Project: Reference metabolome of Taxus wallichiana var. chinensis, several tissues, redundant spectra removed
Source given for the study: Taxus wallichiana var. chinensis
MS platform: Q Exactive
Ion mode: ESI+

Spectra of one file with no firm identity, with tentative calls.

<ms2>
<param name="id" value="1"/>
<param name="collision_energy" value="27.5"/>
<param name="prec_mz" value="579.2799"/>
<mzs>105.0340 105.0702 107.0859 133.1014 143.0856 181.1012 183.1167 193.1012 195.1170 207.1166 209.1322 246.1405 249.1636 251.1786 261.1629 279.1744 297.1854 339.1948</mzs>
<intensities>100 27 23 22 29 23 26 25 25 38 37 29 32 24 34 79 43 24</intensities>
<ann>"C7H5O+" "C8H9+" "C8H11+" "C10H13+" "C11H11+" "C14H13+" "C14H15+" "C15H13+" "C15H15+" "C16H15+" "C16H17+" "C19H18+•" "C19H21+" "" "" "C20H23O+" "C20H25O2+" "C22H27O3+"</ann>
</ms2>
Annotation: Tentative composition C30H43O11+. Confidence 0.88.

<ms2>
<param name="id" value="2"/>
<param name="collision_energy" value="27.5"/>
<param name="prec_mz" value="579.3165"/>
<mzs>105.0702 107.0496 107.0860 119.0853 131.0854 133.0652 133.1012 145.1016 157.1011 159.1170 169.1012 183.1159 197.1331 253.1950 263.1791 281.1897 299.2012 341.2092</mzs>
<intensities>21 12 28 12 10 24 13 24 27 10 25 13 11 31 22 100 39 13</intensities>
<ann>"C8H9+" "C7H7O+" "C8H11+" "C9H11+" "C10H11+" "C9H9O+" "C10H13+" "C11H13+" "C12H13+" "C12H15+" "C13H13+" "" "C15H17+" "C19H25+" "C20H23+" "C20H25O+" "C20H27O2+" ""</ann>
</ms2>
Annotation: [M+H]+ of C31H46O10; a weak lead is C=C1C(OC(C)=O)CC(O)C2(C)CC(OC(C)=O)C3=C(C)CC(OC(=O)C(C)C(C)O)C(C(OC(C)=O)C12)C3(C)C or something close to it. Class: Prenol lipids. Confidence 0.50.
Ranked candidates for C31H46O10 [M+H]+: 11% C=C1C(OC(C)=O)CC(O)C2(C)CC(OC(C)=O)C3=C(C)CC(OC(=O)C(C)C(C)O)C(C(OC(C)=O)C12)C3(C)C | 89% other

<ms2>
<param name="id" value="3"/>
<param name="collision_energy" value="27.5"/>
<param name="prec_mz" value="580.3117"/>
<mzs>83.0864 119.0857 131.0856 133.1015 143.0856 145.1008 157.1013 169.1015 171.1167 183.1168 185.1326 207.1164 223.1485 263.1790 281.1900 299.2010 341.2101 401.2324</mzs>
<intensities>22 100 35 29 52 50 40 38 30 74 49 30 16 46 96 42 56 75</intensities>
<ann>"C6H11+" "C9H11+" "C10H11+" "C10H13+" "C11H11+" "C11H13+" "C12H13+" "C13H13+" "C13H15+" "C14H15+" "C14H17+" "C16H15+" "C17H19+" "C20H23+" "C20H25O+" "C20H27O2+" "" "C24H33O5+ (C6H13NO5 lost)"</ann>
</ms2>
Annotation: Likely formula C30H42O10 ([M+NH4]+, ion C30H46NO10+). Confidence 0.77.
Ranked candidates for C30H42O10 [M+NH4]+: 14% C=C1C(OC(C)=O)CCC2(C)C(OC(C)=O)C(OC(C)=O)C3=C(C)C(OC(C)=O)CC(C(OC(C)=O)C12)C3(C)C | 12% C=C1C(OC(C)=O)CC(OC(C)=O)C2(C)C1CC1CC(OC(C)=O)C(C)=C(C(OC(C)=O)C2OC(C)=O)C1(C)C | 74% other

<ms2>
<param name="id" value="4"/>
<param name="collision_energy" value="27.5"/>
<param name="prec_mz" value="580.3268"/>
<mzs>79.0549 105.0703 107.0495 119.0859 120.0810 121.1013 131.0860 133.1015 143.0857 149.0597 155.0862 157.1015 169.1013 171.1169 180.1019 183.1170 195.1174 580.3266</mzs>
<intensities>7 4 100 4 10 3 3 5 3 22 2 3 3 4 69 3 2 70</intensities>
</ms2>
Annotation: Formula candidates: C34H46NO7+ 0.82. Under C34H46NO7+: peaks explained: 180.1019 C10H14NO2+, 149.0597 C9H9O2+, 133.1015 C10H13+, 120.0810 C8H10N+, 107.0495 C7H7O+, 105.0703 C8H9+, 79.0549 C6H7+. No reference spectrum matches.

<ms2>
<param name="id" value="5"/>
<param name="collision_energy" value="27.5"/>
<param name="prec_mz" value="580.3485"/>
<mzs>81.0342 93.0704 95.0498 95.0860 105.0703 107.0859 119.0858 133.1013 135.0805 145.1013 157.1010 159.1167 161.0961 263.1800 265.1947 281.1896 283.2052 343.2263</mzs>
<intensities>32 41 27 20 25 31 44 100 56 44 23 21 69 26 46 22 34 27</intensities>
<ann>"C5H5O+" "C7H9+" "C6H7O+" "C7H11+" "C8H9+" "C8H11+" "C9H11+" "C10H13+" "C9H11O+" "C11H13+" "C12H13+" "C12H15+" "C11H13O+" "C20H23+" "C20H25+" "C20H25O+" "C20H27O+" "C22H31O3+"</ann>
</ms2>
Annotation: [M+NH4]+ of C31H46O9; a weak lead is Yunnanxane, C=C1C(OC(C)=O)CCC2(C)CC(OC(C)=O)C3=C(C)CC(OC(=O)C(C)C(C)O)C(C(OC(C)=O)C12)C3(C)C or something close to it. Class: Prenol lipids. Confidence 0.50.
Ranked candidates for C31H46O9 [M+NH4]+: 20% Yunnanxane, C=C1C(OC(C)=O)CCC2(C)CC(OC(C)=O)C3=C(C)CC(OC(=O)C(C)C(C)O)C(C(OC(C)=O)C12)C3(C)C | 5% C=C1C(OC(C)=O)CCC2(C)CC(OC(C)=O)C3=C(C)C(OC(=O)C(C)C(C)O)CC(C(OC(C)=O)C12)C3(C)C | 75% other

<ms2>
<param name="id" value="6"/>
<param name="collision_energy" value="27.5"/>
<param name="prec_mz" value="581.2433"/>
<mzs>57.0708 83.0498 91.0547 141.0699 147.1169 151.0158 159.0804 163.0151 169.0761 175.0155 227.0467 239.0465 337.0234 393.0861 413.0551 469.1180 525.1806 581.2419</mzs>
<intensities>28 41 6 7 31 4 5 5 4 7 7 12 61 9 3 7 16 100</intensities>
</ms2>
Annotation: Mass differences fit C4H8 to 525.1806. By mass alone: 147.1169 C11H15+, 141.0699 C11H9+, 91.0547 C7H7+. No confident formula. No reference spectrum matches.

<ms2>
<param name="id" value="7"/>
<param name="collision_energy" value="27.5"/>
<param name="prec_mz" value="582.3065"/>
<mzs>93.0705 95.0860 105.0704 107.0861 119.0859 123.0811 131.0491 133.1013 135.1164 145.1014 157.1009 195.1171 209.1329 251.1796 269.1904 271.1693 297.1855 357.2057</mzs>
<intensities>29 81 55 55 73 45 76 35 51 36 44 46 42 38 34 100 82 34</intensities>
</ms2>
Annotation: By mass alone: 157.1009 C12H13+, 145.1014 C11H13+, 133.1013 C10H13+, 119.0859 C9H11+, 105.0704 C8H9+, 95.0860 C7H11+. No confident formula. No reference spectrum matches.

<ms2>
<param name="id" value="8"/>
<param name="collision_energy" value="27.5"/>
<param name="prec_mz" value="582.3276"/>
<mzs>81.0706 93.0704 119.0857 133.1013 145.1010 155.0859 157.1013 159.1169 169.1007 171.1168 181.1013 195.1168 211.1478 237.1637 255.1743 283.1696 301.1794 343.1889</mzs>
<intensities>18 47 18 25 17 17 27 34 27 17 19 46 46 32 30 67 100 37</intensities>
<ann>"C6H9+" "C7H9+" "C9H11+" "C10H13+" "C11H13+" "C12H11+" "C12H13+" "C12H15+" "C13H13+" "C13H15+" "C14H13+" "C15H15+" "C16H19+" "C18H21+" "C18H23O+" "C19H23O2+" "C19H25O3+" ""</ann>
</ms2>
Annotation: Tentative composition C30H48NO10+. Confidence 0.65.

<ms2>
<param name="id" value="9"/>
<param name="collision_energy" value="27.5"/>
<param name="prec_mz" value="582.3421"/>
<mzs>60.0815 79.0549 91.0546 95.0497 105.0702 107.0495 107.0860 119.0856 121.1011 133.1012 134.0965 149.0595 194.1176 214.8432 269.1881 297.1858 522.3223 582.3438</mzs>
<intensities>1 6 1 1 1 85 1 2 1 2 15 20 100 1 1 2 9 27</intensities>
<ann>"" "C6H7+" "" "" "" "C7H7O+" "" "" "" "" "C9H12N+" "C9H9O2+" "C11H16NO2+" "" "" "" "C32H44NO5+ (C2H4O2 lost)" "precursor"</ann>
</ms2>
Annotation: [M+H]+ of C34H47NO7; a weak lead is C=C1C(OC(=O)CC(c2ccccc2)N(C)C)CCC2(C)CC(O)C(OC(C)=O)C3=C(C)C(=O)CC(C(O)C12)C3(C)C or something close to it. Class: Prenol lipids. Confidence 0.51.

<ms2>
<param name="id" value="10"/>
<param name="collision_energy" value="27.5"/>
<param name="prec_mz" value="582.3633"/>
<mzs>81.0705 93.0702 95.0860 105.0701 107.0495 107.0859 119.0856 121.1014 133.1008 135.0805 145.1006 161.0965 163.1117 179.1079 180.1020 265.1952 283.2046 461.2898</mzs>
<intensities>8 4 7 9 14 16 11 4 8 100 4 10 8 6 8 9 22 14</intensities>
<ann>"C6H9+" "" "C7H11+" "C8H9+" "C7H7O+" "C8H11+" "C9H11+" "" "C10H13+" "C9H11O+" "" "C11H13O+" "C11H15O+" "" "C10H14NO2+" "C20H25+" "" "C27H41O6+ (C4H11NO3 lost)"</ann>
</ms2>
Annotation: Tentative composition C31H52NO9+. Confidence 0.72.

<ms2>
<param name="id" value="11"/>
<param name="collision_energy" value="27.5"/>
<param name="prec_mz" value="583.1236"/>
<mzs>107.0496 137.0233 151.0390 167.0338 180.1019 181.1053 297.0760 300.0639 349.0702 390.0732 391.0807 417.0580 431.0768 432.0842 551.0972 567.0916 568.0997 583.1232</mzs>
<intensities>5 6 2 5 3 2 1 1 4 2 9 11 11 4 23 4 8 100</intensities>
<ann>"C7H7O+" "C7H5O3+" "C8H7O3+" "C8H7O4+" "" "" "" "" "C20H13O6+" "" "C22H15O7+ (C10H8O4 lost)" "" "C24H15O8+ (C8H8O3 lost)" "C24H16O8+•" "C31H19O10+ (CH4O lost)" "C31H19O11+ (CH4 lost)" "C31H20O11+•" "precursor"</ann>
</ms2>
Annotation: Likely formula C32H22O11 ([M+H]+, ion C32H23O11+). Confidence 0.82.

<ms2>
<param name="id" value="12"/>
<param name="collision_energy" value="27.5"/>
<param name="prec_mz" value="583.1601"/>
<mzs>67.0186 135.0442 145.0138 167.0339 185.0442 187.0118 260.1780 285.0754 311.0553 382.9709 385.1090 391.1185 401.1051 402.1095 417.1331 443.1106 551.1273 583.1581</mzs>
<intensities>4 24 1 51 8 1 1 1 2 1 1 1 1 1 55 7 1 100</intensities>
<ann>"C4H3O+" "C8H7O2+" "" "C8H7O4+" "C8H9O5+" "" "" "" "C17H11O6+" "" "" "" "" "" "C25H21O6+ (C8H6O4 lost)" "" "" "precursor"</ann>
</ms2>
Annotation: [M+H]+ of C33H26O10; a weak lead is 2,3-Dihydroheveaflavone, COc1ccc(-c2cc(=O)c3c(O)cc(OC)c(-c4cc(C5CC(=O)c6c(O)cc(OC)cc6O5)ccc4O)c3o2)cc1 or something close to it. Class: Flavonoids. Confidence 0.52.
Ranked candidates for C33H26O10 [M+H]+: 16% 2,3-Dihydroheveaflavone, COc1ccc(-c2cc(=O)c3c(O)cc(OC)c(-c4cc(C5CC(=O)c6c(O)cc(OC)cc6O5)ccc4O)c3o2)cc1 | 11% COc1ccc(-c2cc(=O)c3c(O)cc(O)c(-c4cc(C5CC(=O)c6c(O)cc(OC)cc6O5)ccc4OC)c3o2)cc1 | 73% other

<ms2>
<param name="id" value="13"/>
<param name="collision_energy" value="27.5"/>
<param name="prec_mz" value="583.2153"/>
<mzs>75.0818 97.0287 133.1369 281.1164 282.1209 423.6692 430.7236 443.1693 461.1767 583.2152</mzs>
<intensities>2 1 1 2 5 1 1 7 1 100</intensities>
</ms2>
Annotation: Tentative composition C29H36NaO11+.

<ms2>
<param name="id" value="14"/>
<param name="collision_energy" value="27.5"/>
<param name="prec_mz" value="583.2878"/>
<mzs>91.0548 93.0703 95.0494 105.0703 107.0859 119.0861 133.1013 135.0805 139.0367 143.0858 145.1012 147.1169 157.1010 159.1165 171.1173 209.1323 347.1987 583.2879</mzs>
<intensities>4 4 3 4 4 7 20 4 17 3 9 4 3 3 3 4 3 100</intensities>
<ann>"C7H7+" "C7H9+" "C6H7O+" "C8H9+" "C8H11+" "C9H11+" "C10H13+" "C9H11O+" "C5H8NaO3+" "C11H11+" "C11H13+" "C11H15+" "C12H13+" "C12H15+" "C13H15+" "C16H17+" "C22H28NaO2+" "precursor"</ann>
</ms2>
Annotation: Tentative composition C31H44NaO9+. Confidence 0.66.

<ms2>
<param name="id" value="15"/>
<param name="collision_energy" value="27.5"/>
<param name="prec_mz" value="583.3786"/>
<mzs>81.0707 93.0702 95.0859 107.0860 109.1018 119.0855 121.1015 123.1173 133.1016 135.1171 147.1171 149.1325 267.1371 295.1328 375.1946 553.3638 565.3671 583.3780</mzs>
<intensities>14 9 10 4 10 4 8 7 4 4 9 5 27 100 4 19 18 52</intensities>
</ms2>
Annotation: By mass alone: 147.1171 C11H15+, 123.1173 C9H15+, 121.1015 C9H13+, 109.1018 C8H13+, 95.0859 C7H11+, 93.0702 C7H9+. No confident formula. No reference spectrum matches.

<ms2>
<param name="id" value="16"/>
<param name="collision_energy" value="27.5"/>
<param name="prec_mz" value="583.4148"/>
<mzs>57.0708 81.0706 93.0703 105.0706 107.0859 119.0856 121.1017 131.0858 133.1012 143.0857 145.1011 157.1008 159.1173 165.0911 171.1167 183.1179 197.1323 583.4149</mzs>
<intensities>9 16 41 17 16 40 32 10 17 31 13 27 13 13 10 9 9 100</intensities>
<ann>"C4H9+" "C6H9+" "C7H9+" "C8H9+" "C8H11+" "C9H11+" "C9H13+" "C10H11+" "C10H13+" "C11H11+" "C11H13+" "C12H13+" "C12H15+" "C10H13O2+" "C13H15+" "C14H15+" "C15H17+" "precursor"</ann>
</ms2>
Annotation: Likely formula C40H54O3 ([M+H]+, ion C40H55O3+). Class: Prenol lipids. Confidence 0.76.

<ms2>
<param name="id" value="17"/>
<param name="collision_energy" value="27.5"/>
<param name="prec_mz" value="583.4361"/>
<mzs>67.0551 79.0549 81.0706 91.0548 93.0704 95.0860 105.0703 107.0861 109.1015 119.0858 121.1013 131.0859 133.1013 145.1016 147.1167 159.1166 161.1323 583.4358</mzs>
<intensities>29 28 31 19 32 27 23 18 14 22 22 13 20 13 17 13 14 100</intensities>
<ann>"C5H7+" "C6H7+" "C6H9+" "C7H7+" "C7H9+" "C7H11+" "C8H9+" "C8H11+" "C8H13+" "C9H11+" "C9H13+" "C10H11+" "C10H13+" "C11H13+" "C11H15+" "C12H15+" "C12H17+" "precursor"</ann>
</ms2>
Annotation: Tentative composition C37H59O5+.

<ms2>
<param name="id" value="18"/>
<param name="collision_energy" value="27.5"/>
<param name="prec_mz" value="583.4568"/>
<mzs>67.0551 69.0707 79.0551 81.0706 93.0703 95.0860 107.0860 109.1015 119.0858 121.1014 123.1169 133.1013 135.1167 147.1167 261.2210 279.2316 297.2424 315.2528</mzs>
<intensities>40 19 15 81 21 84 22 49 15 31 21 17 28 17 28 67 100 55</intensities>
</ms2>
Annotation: By mass alone: 147.1167 C11H15+, 135.1167 C10H15+, 133.1013 C10H13+, 123.1169 C9H15+, 121.1014 C9H13+, 119.0858 C9H11+, 109.1015 C8H13+, 107.0860 C8H11+, 95.0860 C7H11+, 93.0703 C7H9+. No confident formula. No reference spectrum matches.

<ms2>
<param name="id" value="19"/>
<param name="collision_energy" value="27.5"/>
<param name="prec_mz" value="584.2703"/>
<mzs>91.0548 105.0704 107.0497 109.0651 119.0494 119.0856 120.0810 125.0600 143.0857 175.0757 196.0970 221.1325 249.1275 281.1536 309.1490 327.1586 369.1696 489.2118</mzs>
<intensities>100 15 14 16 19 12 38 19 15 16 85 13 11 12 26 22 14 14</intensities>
<ann>"C7H7+" "C8H9+" "C7H7O+" "C7H9O+" "C8H7O+" "C9H11+" "C8H10N+" "C7H9O2+" "C11H11+" "C11H11O2+" "C10H14NO3+" "C17H17+" "C18H17O+" "C19H21O2+" "C20H21O3+" "C20H23O4+" "" "C26H33O9+ (C2H9NO3 lost)"</ann>
</ms2>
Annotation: Tentative composition C28H42NO12+. Confidence 0.78.

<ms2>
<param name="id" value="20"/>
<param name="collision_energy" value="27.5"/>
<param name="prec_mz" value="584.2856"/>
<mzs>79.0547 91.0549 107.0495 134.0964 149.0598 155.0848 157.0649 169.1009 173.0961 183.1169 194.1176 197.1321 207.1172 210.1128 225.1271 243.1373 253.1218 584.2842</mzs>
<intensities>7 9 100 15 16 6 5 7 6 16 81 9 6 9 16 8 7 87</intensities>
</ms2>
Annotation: Formula candidates: C32H42NO9+ 0.77. Under C32H42NO9+: main product ions: 253.1218 C17H17O2+, 243.1373 C16H19O2+, 225.1271 C16H17O+, 210.1128 C11H16NO3+, 207.1172 C16H15+, 197.1321 C15H17+, 194.1176 C11H16NO2+, 183.1169 C14H15+, 173.0961 C12H13O+, 169.1009 C13H13+, 157.0649 C11H9O+, 155.0848 C12H11+, 149.0598 C9H9O2+, 134.0964 C9H12N+, 107.0495 C7H7O+, 91.0549 C7H7+, 79.0547 C6H7+. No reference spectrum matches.

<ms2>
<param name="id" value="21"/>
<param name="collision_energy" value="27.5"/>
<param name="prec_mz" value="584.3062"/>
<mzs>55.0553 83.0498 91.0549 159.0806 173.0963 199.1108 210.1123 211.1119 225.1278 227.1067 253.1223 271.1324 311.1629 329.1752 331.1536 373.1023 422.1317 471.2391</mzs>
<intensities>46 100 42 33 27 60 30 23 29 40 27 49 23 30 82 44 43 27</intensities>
<ann>"" "C5H7O+" "C7H7+" "C11H11O+" "C12H13O+" "" "C11H16NO3+" "C15H15O+" "C16H17O+" "C15H15O2+" "C17H17O2+" "C17H19O3+" "" "C20H25O4+" "C19H23O5+" "" "" "C27H35O7+ (C2H11NO4 lost)"</ann>
</ms2>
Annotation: Tentative composition C29H46NO11+. Confidence 0.53.

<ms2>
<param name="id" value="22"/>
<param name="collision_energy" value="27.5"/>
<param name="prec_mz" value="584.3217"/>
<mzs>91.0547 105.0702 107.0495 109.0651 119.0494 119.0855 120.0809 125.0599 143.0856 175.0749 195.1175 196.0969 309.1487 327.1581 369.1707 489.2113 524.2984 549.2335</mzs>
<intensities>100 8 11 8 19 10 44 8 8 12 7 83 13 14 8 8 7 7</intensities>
<ann>"C7H7+" "C8H9+" "C7H7O+" "C7H9O+" "C8H7O+" "C9H11+" "C8H10N+" "C7H9O2+" "C11H11+" "C11H11O2+" "C15H15+" "C10H14NO3+" "C20H21O3+" "" "C22H25O5+" "" "" ""</ann>
</ms2>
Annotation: Likely formula C33H45NO8 ([M+H]+, ion C33H46NO8+). Confidence 0.88.

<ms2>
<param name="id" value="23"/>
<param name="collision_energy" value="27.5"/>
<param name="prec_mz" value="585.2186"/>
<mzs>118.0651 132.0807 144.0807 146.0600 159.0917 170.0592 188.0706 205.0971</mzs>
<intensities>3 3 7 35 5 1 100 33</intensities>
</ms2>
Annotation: By mass alone: 159.0917 C10H11N2+, 144.0807 C10H10N+. No confident formula. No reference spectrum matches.

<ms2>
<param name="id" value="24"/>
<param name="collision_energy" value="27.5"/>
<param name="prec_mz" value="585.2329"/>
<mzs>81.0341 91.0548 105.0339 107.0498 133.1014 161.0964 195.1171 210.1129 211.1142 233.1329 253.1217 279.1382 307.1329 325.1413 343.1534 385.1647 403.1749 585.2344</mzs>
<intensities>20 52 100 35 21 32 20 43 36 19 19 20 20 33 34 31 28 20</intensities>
<ann>"C5H5O+" "C7H7+" "C7H5O+" "C7H7O+" "C10H13+" "C11H13O+" "C15H15+" "" "" "C18H17+" "C17H17O2+" "C19H19O2+" "C20H19O3+" "" "C20H23O5+" "C22H25O6+" "C22H27O7+ (C9H10O4 lost)" "precursor"</ann>
</ms2>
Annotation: Likely formula C31H36O11 ([M+H]+, ion C31H37O11+). Confidence 0.84.
Ranked candidates: 19% CC(=O)OC1C(=O)C2(C)C(O)CC3OCC3(OC(C)=O)C2C(OC(=O)c2ccccc2)C2(O)CC(=O)C(C)=C1C2(C)C as [M+H]+ | 7% CC(=O)OC1C(=O)C2(C)C3OC3C3OCC3(OC(C)=O)C2C(OC(=O)c2ccccc2)C2(O)CC(O)C(C)=C1C2(C)C as [M+H]+ | 5% 19-Hydroxybaccatin III, CC(=O)OC1C(=O)C2(CO)C(O)CC3OCC3(OC(C)=O)C2C(OC(=O)c2ccccc2)C2(O)CC(O)C(C)=C1C2(C)C as [M+H-H2O]+ | 5% CC(=O)OC1CC2(O)C(OC(=O)c3ccccc3)C3C(O)(CO)C=CC(=O)C3(C)C(=O)C(OC(C)=O)C(=C1C)C2(C)C as [M+H]+ | 4% CC(=O)OC1C(=O)C2(C)C(O)CC3OCC3(OC(C)=O)C2C2C(OC(=O)c3ccccc3)C3(C)C1=C(C)C(O)CC23O as [M+H]+ | 60% other

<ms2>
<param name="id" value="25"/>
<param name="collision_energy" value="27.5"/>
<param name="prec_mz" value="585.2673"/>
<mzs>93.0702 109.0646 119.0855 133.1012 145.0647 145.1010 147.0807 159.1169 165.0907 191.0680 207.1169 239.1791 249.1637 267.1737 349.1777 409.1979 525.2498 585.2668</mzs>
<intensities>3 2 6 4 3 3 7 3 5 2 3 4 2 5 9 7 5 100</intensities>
<ann>"C7H9+" "C7H9O+" "C9H11+" "C10H13+" "C10H9O+" "C11H13+" "C10H11O+" "C12H15+" "C10H13O2+" "C9H12NaO3+" "C16H15+" "C18H23+" "C19H21+" "C19H23O+" "C21H26NaO3+" "C23H30NaO5+ (C7H12O5 lost)" "C30H37O8+ (H5NaO2 lost)" "precursor"</ann>
</ms2>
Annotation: [M+Na]+ of C30H42O10; a weak lead is COC1C(OC(=O)C2(C)OC2C)C(C)=CC23OC2(CC(C)C3OC(C)=O)C(=O)C(C)C(OC(C)=O)C2C1C2(C)C or something close to it. Class: Prenol lipids. Confidence 0.51.
Ranked candidates for C30H42O10 [M+Na]+: 19% COC1C(OC(=O)C2(C)OC2C)C(C)=CC23OC2(CC(C)C3OC(C)=O)C(=O)C(C)C(OC(C)=O)C2C1C2(C)C | 10% C=C(C(=O)OC1C(C)=CC23OC2(CC(C)C3OC(C)=O)C(=O)C(C)C(OC(C)=O)C2C(C1OC)C2(C)C)C(C)O | 8% COC1C(OC(C)=O)C(C)=CC23OC2(CC(C)C3OC(C)=O)C(=O)C(C)C(OC(=O)C2(C)OC2C)C2C1C2(C)C | 3% C=C1C2CCC3(O)C4(C)C(OC(=O)C5(C)OC5C)CCC(C)(C(=O)OC)C4CC(OC(C)=O)C3(C2)C1OC(C)=O | 60% other
